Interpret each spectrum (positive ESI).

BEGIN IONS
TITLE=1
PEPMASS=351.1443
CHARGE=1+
171.117 15 C13H15+
173.096 15 C12H13O+
199.112 17 C14H15O+
213.127 14 C15H17O+
217.122 17 C14H17O2+
227.107 18 C15H15O2+
245.117 20 C15H17O3+
259.132 19 C16H19O3+
273.113 18 C16H17O4+
287.128 24 C17H19O4+
287.164 16
305.139 25 C17H21O5+
315.123 17 C18H19O5+
315.159 19
319.123 14
333.133 30 C18H21O6+
333.171 23
351.143 100 C18H23O7+ precursor
END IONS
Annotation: Likely formula C18H22O7 ([M+H]+, ion C18H23O7+). Estimated probability 0.87. RT 347 s.

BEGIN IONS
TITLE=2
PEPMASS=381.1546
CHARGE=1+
150.055 17
168.048 47
173.096 19 C12H13O+
215.107 18 C14H15O2+
229.123 18 C15H17O2+
243.102 17 C15H15O3+
257.117 21 C16H17O3+
271.133 20 C17H19O3+
275.128 18 C16H19O4+
285.113 17 C17H17O4+
289.144 17 C17H21O4+
303.123 24 C17H19O5+
317.139 32 C18H21O5+
335.150 24 C18H23O6+
345.134 23 C19H21O6+
349.129 19 C18H21O7+
363.145 33 C19H23O7+
381.153 100 C19H25O8+ precursor
END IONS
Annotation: Likely formula C19H24O8 ([M+H]+, ion C19H25O8+). Estimated probability 0.85. RT 338 s.

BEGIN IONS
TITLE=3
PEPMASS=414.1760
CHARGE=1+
117.055 57 C5H9O3+
273.113 39 C16H17O4+
291.123 35 C16H19O5+
301.144 43 C18H21O4+
315.159 40
319.118 51 C17H19O6+
319.154 47 C18H23O5+
333.133 54 C18H21O6+
333.170 52
337.129 42 C17H21O7+
347.112 42 C18H19O7+
351.144 64 C18H23O7+
361.127 50
361.165 70
365.123 52 C18H21O8+
379.138 97 C19H23O8+
379.176 100
397.143 59
END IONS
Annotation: Likely formula C19H24O9 ([M+NH4]+, ion C19H28NO9+). Estimated probability 0.98. RT 342 s.

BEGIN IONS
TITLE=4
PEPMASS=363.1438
197.132 10 C15H17+
225.127 9 C16H17O+
229.122 10 C15H17O2+
243.138 10 C16H19O2+
257.117 13 C16H17O3+
257.153 9 C17H21O2+
271.133 13 C17H19O3+
285.114 10
285.149 12 C18H21O3+
299.129 13 C18H19O4+
299.164 16
317.139 14 C18H21O5+
317.175 12
327.160 12
331.121 11
345.133 17 C19H21O6+
345.171 21
363.143 100 C19H23O7+ precursor
END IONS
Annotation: Likely formula C19H22O7 ([M+H]+, ion C19H23O7+). Estimated probability 0.88. RT 355 s.

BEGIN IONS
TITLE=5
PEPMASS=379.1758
207.158 100
227.107 24 C15H15O2+
241.123 26 C16H17O2+
255.139 29 C17H19O2+
273.112 23 C16H17O4+
283.133 26 C18H19O3+
287.129 27 C17H19O4+
297.149 33 C19H21O3+
301.144 29 C18H21O4+
315.125 23
315.160 43 C19H23O4+
333.133 27 C18H21O6+
333.171 24
343.155 36 C20H23O5+
347.114 25
361.128 34
361.166 49
379.177 97 C20H27O7+ precursor
END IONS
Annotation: Likely formula C20H26O7 ([M+H]+, ion C20H27O7+). Estimated probability 0.88. RT 340 s.

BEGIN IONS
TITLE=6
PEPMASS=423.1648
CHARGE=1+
107.086 12 C8H11+
201.091 12 C13H13O2+
213.091 12 C14H13O2+
239.108 12
253.123 13 C17H17O2+
257.118 15 C16H17O3+
285.113 12 C17H17O4+
299.128 16 C18H19O4+
313.144 16 C19H21O4+
327.123 13 C19H19O5+
341.138 15 C20H21O5+
345.134 17 C19H21O6+
359.149 17 C20H23O6+
377.160 13 C20H25O7+
387.139 13
391.139 14 C20H23O8+
405.151 24
423.164 100 C21H27O9+ precursor
END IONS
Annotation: Likely formula C21H26O9 ([M+H]+, ion C21H27O9+). Class: Prenol lipids. Estimated probability 0.83. RT 339 s.

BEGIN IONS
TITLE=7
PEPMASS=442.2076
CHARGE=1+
241.124 31
301.143 41 C18H21O4+
311.128 29 C19H19O4+
315.122 37 C18H19O5+
329.138 61 C19H21O5+
343.154 43 C20H23O5+
347.149 49 C19H23O6+
357.135 29 C20H21O6+
361.165 60 C20H25O6+
371.146 31
375.146 48
379.132 32
379.179 40
389.158 79
393.158 49
407.131 37
407.174 100
425.185 41
END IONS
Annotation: Likely formula C21H28O9 ([M+NH4]+, ion C21H32NO9+). Estimated probability 0.95. RT 356 s.

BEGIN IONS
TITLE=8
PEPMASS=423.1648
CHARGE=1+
211.112 11 C15H15O+
215.106 10 C14H15O2+
267.138 10 C18H19O2+
271.133 11 C17H19O3+
281.118 10 C18H17O3+
285.112 11 C17H17O4+
299.129 14 C18H19O4+
313.144 10 C19H21O4+
327.123 11 C19H19O5+
341.138 10 C20H21O5+
341.176 11
345.134 16 C19H21O6+
359.149 12 C20H23O6+
377.159 13 C20H25O7+
387.186 12
391.139 13 C20H23O8+
405.148 17
423.164 100 C21H27O9+ precursor
END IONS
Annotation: Best ion formula, uncertain: C21H27O9+. Estimated probability 0.81. RT 355 s.

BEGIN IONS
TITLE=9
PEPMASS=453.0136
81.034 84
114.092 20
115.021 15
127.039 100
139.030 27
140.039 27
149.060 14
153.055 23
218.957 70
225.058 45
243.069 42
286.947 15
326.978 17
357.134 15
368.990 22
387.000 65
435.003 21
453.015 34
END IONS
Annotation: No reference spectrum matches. Formula: undetermined. Losses from the precursor: H2O to 435.003. Low-mass fragments fit 153.055 C8H9O3+, 127.039 C6H7O3+, 114.092 C6H12NO+, 81.034 C5H5O+. RT 338 s.

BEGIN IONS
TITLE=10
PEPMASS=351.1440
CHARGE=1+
157.101 12 C12H13+
171.117 13 C13H15+
199.112 13 C14H15O+
213.127 12 C15H17O+
227.108 14 C15H15O2+
231.102 12 C14H15O3+
241.123 12 C16H17O2+
245.117 13 C15H17O3+
259.132 16 C16H19O3+
273.113 16 C16H17O4+
287.128 17 C17H19O4+
287.164 16
305.139 18 C17H21O5+
315.159 18
319.120 12
333.133 26 C18H21O6+
333.170 18
351.142 100 C18H23O7+ precursor
END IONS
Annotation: Likely formula C18H22O7 ([M+H]+, ion C18H23O7+). Estimated probability 0.87. RT 353 s.

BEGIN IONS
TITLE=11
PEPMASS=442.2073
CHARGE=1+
269.117 29
283.133 33 C18H19O3+
287.128 32
301.143 43 C18H21O4+
311.128 31 C19H19O4+
315.123 33 C18H19O5+
329.138 53 C19H21O5+
343.154 42 C20H23O5+
347.150 53 C19H23O6+
357.133 36 C20H21O6+
361.165 67 C20H25O6+
375.145 44 C20H23O7+
379.178 39
389.158 75
393.158 54
407.131 32
407.173 100
425.184 36
END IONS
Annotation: Likely formula C21H28O9 ([M+NH4]+, ion C21H32NO9+). Estimated probability 0.94. RT 362 s.

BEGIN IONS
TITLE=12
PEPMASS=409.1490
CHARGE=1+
173.096 11 C12H13O+
211.112 12 C15H15O+
271.133 11 C17H19O3+
285.113 13 C17H17O4+
285.149 13 C18H21O3+
299.128 14 C18H19O4+
313.144 14 C19H21O4+
317.139 11 C18H21O5+
327.159 17
331.119 13
331.152 13
345.134 15 C19H21O6+
345.171 11
363.142 11
373.165 17
391.132 16
391.182 15
409.147 100 C20H25O9+ precursor
END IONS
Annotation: Likely formula C20H24O9 ([M+H]+, ion C20H25O9+). Estimated probability 0.76. RT 346 s.

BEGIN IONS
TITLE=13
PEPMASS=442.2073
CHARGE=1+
89.060 49 C4H9O2+
283.133 40 C18H19O3+
315.123 40 C18H19O5+
329.139 61 C19H21O5+
343.154 48 C20H23O5+
347.113 39 C18H19O7+
347.150 47 C19H23O6+
357.134 35 C20H21O6+
361.165 63 C20H25O6+
371.149 35 C21H23O6+
375.147 44
379.136 34
379.180 34
389.161 75 C21H25O7+
393.160 42
407.131 52
407.176 100
425.191 45
END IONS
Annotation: Likely formula C21H28O9 ([M+NH4]+, ion C21H32NO9+). Estimated probability 0.96. RT 339 s.

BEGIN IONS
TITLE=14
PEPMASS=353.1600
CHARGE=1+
173.096 29 C12H13O+
187.112 32 C13H15O+
201.091 33 C13H13O2+
215.107 40 C14H15O2+
229.123 50 C15H17O2+
243.139 34 C16H19O2+
247.133 36 C15H19O3+
257.117 37 C16H17O3+
271.133 38 C17H19O3+
273.123 35
275.129 41 C16H19O4+
289.144 60 C17H21O4+
291.134 66
307.155 38 C17H23O5+
317.139 53 C18H21O5+
321.140 29
335.150 65
353.160 100 C18H25O7+ precursor
END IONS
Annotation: Best ion formula, uncertain: C18H25O7+. Estimated probability 0.81. RT 334 s.

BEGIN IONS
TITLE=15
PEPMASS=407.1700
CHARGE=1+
199.112 9 C14H15O+
241.123 12 C16H17O2+
255.138 11 C17H19O2+
269.118 10 C17H17O3+
283.133 14 C18H19O3+
297.149 14 C19H21O3+
301.144 11 C18H21O4+
311.128 10 C19H19O4+
315.160 10 C19H23O4+
325.144 11 C20H21O4+
325.181 9
329.140 13 C19H21O5+
343.155 14 C20H23O5+
361.164 12 C20H25O6+
371.147 15
375.148 13
389.159 30 C21H25O7+
407.170 100 C21H27O8+ precursor
END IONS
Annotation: Likely formula C21H26O8 ([M+H]+, ion C21H27O8+). Estimated probability 0.78. RT 359 s.
Possible structures for C21H26O8 [M+H]+ (probability): CC1=CC(=O)C(O)C2(C)C1CC1OC(=O)CC3(O)C4(C)OCC13C2C(=CO)C4O (0.06); Ailantinol A, COC(=O)C(C)C1CC(=O)OC2CC3C(C)=CC(=O)C(O)C3(C)C3C(=O)OCC213 (0.05); C=C1C(O)C2(O)OCC34C(CC5C(C)=CC(=O)C(O)C5(C)C23)OC(=O)C(OC)C14 (0.04); none of these (0.85)

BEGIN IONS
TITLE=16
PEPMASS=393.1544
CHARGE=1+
227.107 10 C15H15O2+
241.123 11 C16H17O2+
255.138 9 C17H19O2+
269.118 11 C17H17O3+
283.133 10 C18H19O3+
287.128 10 C17H19O4+
301.144 10 C18H21O4+
311.165 9
315.123 10 C18H19O5+
329.140 16
333.134 10 C18H21O6+
347.149 14 C19H23O6+
357.171 11
361.132 9
361.172 9
375.143 19 C20H23O7+
375.182 13
393.153 100 C20H25O8+ precursor
END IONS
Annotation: Likely formula C20H24O8 ([M+H]+, ion C20H25O8+). Estimated probability 0.89. RT 361 s.

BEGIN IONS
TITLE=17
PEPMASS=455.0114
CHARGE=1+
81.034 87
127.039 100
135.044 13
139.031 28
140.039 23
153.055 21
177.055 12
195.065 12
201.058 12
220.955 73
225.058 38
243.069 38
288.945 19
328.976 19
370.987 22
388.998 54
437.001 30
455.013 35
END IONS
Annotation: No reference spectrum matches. Formula: undetermined. Losses from the precursor: H2O to 437.001. Low-mass fragments fit 153.055 C8H9O3+, 127.039 C6H7O3+, 81.034 C5H5O+. RT 337 s.

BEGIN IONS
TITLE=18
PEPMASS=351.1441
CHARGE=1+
159.117 16 C12H15+
171.117 17 C13H15+
199.112 16 C14H15O+
203.107 16 C13H15O2+
227.107 19 C15H15O2+
231.101 17 C14H15O3+
241.122 16 C16H17O2+
245.118 19 C15H17O3+
273.113 22 C16H17O4+
287.128 20 C17H19O4+
287.164 20
291.125 19
305.139 22 C17H21O5+
315.159 21
319.125 17
333.133 28 C18H21O6+
333.171 27
351.143 100 C18H23O7+ precursor
END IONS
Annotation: Likely formula C18H22O7 ([M+H]+, ion C18H23O7+). Estimated probability 0.89. RT 359 s.

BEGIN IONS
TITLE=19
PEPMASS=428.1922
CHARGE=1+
101.060 44 C5H9O2+
269.118 27 C17H17O3+
273.112 28
287.128 32 C17H19O4+
301.144 34 C18H21O4+
315.123 36 C18H19O5+
329.139 38 C19H21O5+
333.134 53 C18H21O6+
347.149 58 C19H23O6+
351.145 28 C18H23O7+
357.133 24 C20H21O6+
361.129 45 C19H21O7+
365.160 51 C19H25O7+
375.144 61 C20H23O7+
375.183 26
379.140 47 C19H23O8+
393.153 100
411.165 39 C20H27O9+
END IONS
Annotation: Likely formula C20H26O9 ([M+NH4]+, ion C20H30NO9+). Estimated probability 0.98. RT 336 s.

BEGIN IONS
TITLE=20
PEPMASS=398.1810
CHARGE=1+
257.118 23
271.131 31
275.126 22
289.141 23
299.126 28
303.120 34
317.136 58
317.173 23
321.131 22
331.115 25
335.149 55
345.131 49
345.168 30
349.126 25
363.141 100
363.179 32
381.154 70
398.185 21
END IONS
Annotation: The ion is C19H28NO8+. This ion alone may not settle the call. RT 335 s.

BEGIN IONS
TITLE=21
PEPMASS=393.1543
241.122 13 C16H17O2+
255.138 13 C17H19O2+
269.118 14 C17H17O3+
283.133 14 C18H19O3+
287.128 13 C17H19O4+
301.144 12 C18H21O4+
311.128 10 C19H19O4+
311.164 11
315.123 14 C18H19O5+
329.139 17 C19H21O5+
329.175 12
333.134 13 C18H21O6+
347.149 14 C19H23O6+
357.170 15
361.131 14
375.143 21 C20H23O7+
375.182 15
393.153 100 C20H25O8+ precursor
END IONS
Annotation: Likely formula C20H24O8 ([M+H]+, ion C20H25O8+). Estimated probability 0.87. RT 354 s.

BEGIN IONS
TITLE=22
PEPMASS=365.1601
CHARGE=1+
157.101 17 C12H13+
171.117 20 C13H15+
187.112 17 C13H15O+
199.112 18 C14H15O+
213.128 21 C15H17O+
241.123 24 C16H17O2+
255.138 24 C17H19O2+
259.133 22 C16H19O3+
269.118 19 C17H17O3+
273.149 20 C17H21O3+
283.133 22 C18H19O3+
287.128 31 C17H19O4+
301.144 39 C18H21O4+
319.155 29 C18H23O5+
329.139 27 C19H21O5+
347.150 49
347.232 43
365.160 100 C19H25O7+ precursor
END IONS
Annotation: Likely formula C19H24O7 ([M+H]+, ion C19H25O7+). Estimated probability 0.89. RT 337 s.

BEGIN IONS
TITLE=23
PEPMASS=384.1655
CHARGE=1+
203.107 43 C13H15O2+
229.122 35 C15H17O2+
243.138 36 C16H19O2+
271.133 37 C17H19O3+
285.149 36
289.107 37 C16H17O5+
289.144 35 C17H21O4+
303.123 48 C17H19O5+
303.159 63
307.118 34 C16H19O6+
321.133 54 C17H21O6+
321.170 44
331.154 72
335.112 37 C17H19O7+
349.128 96 C18H21O7+
349.165 100
367.138 69 C18H23O8+
367.176 85
END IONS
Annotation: Likely formula C18H22O8 ([M+NH4]+, ion C18H26NO8+). Estimated probability 0.97. RT 343 s.

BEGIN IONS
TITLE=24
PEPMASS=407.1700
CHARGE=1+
211.113 11 C15H15O+
255.138 11 C17H19O2+
269.117 10 C17H17O3+
283.133 13 C18H19O3+
287.128 9 C17H19O4+
297.149 11 C19H21O3+
301.144 10 C18H21O4+
311.128 10 C19H19O4+
315.159 12 C19H23O4+
325.144 12 C20H21O4+
329.139 15 C19H21O5+
343.154 20 C20H23O5+
347.151 10
361.166 14 C20H25O6+
371.147 14
375.147 10
389.158 21
407.169 100 C21H27O8+ precursor
END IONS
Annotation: Likely formula C21H26O8 ([M+H]+, ion C21H27O8+). Estimated probability 0.75. RT 353 s.

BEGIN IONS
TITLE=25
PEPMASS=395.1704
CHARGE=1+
211.112 21 C15H15O+
225.128 20 C16H17O+
229.123 28 C15H17O2+
243.138 23 C16H19O2+
253.123 20 C17H17O2+
257.117 24 C16H17O3+
271.133 30 C17H19O3+
285.148 26 C18H21O3+
299.128 32 C18H19O4+
303.159 21 C18H23O4+
313.143 34 C19H21O4+
317.139 32 C18H21O5+
331.155 43
349.165 23 C19H25O6+
359.148 36 C20H23O6+
363.148 21
377.160 42 C20H25O7+
395.170 100 C20H27O8+ precursor
END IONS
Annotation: Likely formula C20H26O8 ([M+H]+, ion C20H27O8+). Estimated probability 0.93. RT 357 s.

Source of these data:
Source given for the study: environmental samples
Instrument: Q Exactive
Preparation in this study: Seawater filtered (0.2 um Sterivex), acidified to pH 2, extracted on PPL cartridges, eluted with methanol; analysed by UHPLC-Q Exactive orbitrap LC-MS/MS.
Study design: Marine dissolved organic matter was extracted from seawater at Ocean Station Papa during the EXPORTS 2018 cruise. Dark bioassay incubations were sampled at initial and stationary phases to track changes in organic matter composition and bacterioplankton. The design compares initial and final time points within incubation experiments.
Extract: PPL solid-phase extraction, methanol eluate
Material: seawater dissolved organic matter extract
Project: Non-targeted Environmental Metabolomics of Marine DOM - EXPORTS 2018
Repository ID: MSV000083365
